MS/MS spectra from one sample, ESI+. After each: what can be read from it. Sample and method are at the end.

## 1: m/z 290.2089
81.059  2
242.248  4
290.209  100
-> Composition C16H29NNaO2+; not identified further. Another ion of the same compound would help confirm this. RT 317 s.

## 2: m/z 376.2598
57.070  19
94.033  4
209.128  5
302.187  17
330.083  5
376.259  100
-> [M+H]+ of C21H33N3O3; best candidate, uncertain: CC(C)(C)C(=O)Nc1cc(NC(=O)C(C)(C)C)cc(NC(=O)C(C)(C)C)c1. A better scan would help confirm this. RT 321 s.
Candidates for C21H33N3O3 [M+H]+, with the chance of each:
  0.69 CC(C)(C)C(=O)Nc1cc(NC(=O)C(C)(C)C)cc(NC(=O)C(C)(C)C)c1
  0.31 not listed
Peaks:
  376.259 precursor
  302.187 C17H24N3O2+
  209.128 C11H17N2O2+
  57.070 C4H9+

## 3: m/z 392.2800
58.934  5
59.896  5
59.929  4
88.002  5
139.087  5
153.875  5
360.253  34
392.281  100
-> Ion formula probably C23H38NO4+. RT 299 s.
Candidates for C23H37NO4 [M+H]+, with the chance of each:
  0.42 CCN1CC2(C)CCC(OC)C34C5CC6C(OC)CC(O)(C(CC23)C14)C5C6O
  0.58 not listed
Peaks:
  392.281 precursor
  360.253 C22H34NO3+

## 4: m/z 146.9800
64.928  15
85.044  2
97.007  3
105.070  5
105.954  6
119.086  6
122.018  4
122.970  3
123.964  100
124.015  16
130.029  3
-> Likely inorganic or metal-containing ion. A better scan would help confirm this. RT 314 s.

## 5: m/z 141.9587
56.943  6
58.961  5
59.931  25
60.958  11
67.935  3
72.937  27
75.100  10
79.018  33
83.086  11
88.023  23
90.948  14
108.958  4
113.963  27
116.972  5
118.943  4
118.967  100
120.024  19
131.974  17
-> Likely inorganic or metal-containing ion. RT 313 s.

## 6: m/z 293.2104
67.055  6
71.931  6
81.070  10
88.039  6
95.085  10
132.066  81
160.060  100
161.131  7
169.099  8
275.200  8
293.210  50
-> By mass alone: 95.085 C7H11+, 88.039 C3H6NO2+, 81.070 C6H9+, 67.055 C5H7+. Formula: undetermined. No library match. RT 313 s.

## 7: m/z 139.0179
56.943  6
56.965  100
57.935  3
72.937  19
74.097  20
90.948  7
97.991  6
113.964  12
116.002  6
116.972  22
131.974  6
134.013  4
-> Likely inorganic or metal-containing ion. RT 313 s.

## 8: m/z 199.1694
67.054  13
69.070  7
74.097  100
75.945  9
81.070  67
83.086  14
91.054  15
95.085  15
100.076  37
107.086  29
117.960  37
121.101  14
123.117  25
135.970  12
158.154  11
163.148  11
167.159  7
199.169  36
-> C12H23O2+; most likely C12H22O2 as [M+H]+. No structure assigned. RT 293 s.
Peaks:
  199.169 precursor
  163.148 C12H19+
  123.117 C9H15+
  121.101 C9H13+
  107.086 C8H11+
  95.085 C7H11+
  91.054 C7H7+
  83.086 C6H11+
  81.070 C6H9+
  69.070 C5H9+
  67.054 C5H7+

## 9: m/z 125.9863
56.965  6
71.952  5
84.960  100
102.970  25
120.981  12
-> Reads as calcium adduct ion (CaC3H4NO2+). RT 311 s.

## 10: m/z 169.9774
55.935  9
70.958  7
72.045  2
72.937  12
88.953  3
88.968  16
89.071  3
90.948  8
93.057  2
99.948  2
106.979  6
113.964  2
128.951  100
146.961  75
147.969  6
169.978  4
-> Likely inorganic or metal-containing ion. RT 315 s.

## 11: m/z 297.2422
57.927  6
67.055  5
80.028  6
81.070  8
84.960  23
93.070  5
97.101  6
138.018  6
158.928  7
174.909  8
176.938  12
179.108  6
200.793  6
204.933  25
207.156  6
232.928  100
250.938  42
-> Likely inorganic or metal-containing ion. RT 303 s.

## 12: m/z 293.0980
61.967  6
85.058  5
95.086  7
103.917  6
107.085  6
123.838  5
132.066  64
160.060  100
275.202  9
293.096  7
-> Likely EDTA, O=C(O)CN(CCN(CC(=O)O)CC(=O)O)CC(=O)O (C10H16N2O8, [M+H]+). Class: Carboxylic acids and derivatives. RT 311 s.
Candidates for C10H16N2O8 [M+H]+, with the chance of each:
  0.73 EDTA, O=C(O)CN(CCN(CC(=O)O)CC(=O)O)CC(=O)O
  0.06 O=CC(O)N(CCN(CC(=O)O)CC(=O)O)CC(=O)O
  0.05 O=COCN(CCN(CC(=O)O)CC(=O)O)CC(=O)O
  0.05 CC(=O)ON(CCN(CC(=O)O)CC(=O)O)CC(=O)O
  0.11 not listed
Peaks:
  293.096 precursor
  160.060 C6H10NO4+ from *CCN(CC(=O)O)CC(=O)O
  132.066 C5H10NO3+
  107.085 C8H11+
  95.086 C7H11+

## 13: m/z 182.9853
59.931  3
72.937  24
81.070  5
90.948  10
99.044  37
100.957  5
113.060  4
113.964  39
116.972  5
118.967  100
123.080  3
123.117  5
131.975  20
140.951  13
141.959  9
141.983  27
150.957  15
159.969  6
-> Likely inorganic or metal-containing ion. RT 303 s.

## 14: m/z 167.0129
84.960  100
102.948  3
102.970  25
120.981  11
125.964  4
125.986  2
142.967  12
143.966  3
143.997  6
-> Likely inorganic or metal-containing ion. RT 321 s.

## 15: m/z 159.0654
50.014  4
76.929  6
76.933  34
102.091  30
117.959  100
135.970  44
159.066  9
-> Likely inorganic or metal-containing ion. RT 321 s.

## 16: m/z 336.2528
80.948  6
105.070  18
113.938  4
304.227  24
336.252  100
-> Ion formula probably C20H34NO3+. A better scan would help confirm this. RT 298 s.
Peaks:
  336.252 precursor
  304.227 C19H30NO2+
  105.070 C8H9+

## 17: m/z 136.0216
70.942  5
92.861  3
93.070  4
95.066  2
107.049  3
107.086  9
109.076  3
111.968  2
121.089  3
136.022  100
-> Formula: undetermined. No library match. RT 317 s.

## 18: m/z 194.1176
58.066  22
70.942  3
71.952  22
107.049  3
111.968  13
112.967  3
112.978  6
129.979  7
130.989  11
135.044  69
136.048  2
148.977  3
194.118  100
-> C11H16NO2+; most likely C11H16NO2 as [M]+. No structure assigned. RT 309 s.
Candidates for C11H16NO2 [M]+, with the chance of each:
  0.48 (4-carboxyphenyl)methyl-trimethylazanium, C[N+](C)(C)Cc1ccc(C(=O)O)cc1
  0.03 (3-carboxyphenyl)methyl-trimethylazanium, C[N+](C)(C)Cc1cccc(C(=O)O)c1
  0.49 not listed
Peaks:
  194.118 precursor
  135.044 C8H7O2+
  107.049 C7H7O+
  58.066 C3H8N+

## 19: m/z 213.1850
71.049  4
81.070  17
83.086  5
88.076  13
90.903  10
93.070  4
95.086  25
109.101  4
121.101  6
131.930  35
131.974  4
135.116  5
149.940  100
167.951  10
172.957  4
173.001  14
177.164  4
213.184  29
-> C13H25O2+; most likely C13H24O2 as [M+H]+. No structure assigned. Some main peaks are unassigned, so the spectrum may be mixed. RT 322 s.

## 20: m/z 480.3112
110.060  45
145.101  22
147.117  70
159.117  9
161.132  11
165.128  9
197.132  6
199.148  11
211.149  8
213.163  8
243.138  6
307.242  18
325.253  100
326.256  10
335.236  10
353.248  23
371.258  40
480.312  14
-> C30H42NO4+; most likely C30H41NO4 as [M+H]+. No structure assigned. RT 304 s.
Candidates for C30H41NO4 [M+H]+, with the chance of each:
  0.09 CC(CCC(=O)Nc1ccc(O)cc1)C1CCC2C3CCC4CC(=O)CCC4(C)C3CC(=O)C12C (in silico)
  0.06 CC(CCC(=O)Nc1ccccc1O)C1CCC2C3CCC4CC(=O)CCC4(C)C3CC(=O)C12C (in silico)
  0.85 not listed
Peaks:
  480.312 precursor
  371.258 C24H35O3+
  353.248 C24H33O2+
  335.236 C24H31O+
  325.253 C23H33O+
  307.242 C23H31+
  243.138 C16H19O2+
  213.163 C16H21+
  211.149 C16H19+
  199.148 C15H19+
  197.132 C15H17+
  165.128 C11H17O+
  161.132 C12H17+
  159.117 C12H15+
  147.117 C11H15+
  145.101 C11H13+
  110.060 C6H8NO+

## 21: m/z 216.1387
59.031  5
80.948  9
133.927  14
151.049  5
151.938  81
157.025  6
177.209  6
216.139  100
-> Likely inorganic or metal-containing ion. RT 311 s.

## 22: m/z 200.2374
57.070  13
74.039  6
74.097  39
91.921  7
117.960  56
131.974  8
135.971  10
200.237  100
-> Composition C13H30N+; not identified further. RT 315 s.

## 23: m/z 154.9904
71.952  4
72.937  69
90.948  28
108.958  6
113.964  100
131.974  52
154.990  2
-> Likely inorganic or metal-containing ion. RT 306 s.

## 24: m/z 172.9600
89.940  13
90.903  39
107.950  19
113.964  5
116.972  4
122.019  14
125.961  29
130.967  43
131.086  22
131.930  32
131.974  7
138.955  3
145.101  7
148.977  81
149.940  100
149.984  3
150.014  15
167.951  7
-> Likely inorganic or metal-containing ion. RT 295 s.

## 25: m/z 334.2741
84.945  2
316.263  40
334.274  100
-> Composition C21H36NO2+; not identified further. A better scan would help confirm this. RT 309 s.
Peaks:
  334.274 precursor
  316.263 C21H34NO+

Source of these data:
Sample origin: Homo sapiens
Instrument: Q Exactive
Sample metadata: extract: methanol-water (4:1); clinical group: sleep deprivation; method: C18 positive mode Q Exactive; time: Visit2; material: blood plasma; sampling clock time: 5:20
Study: ONR Primary - Human-Plasma
Accession: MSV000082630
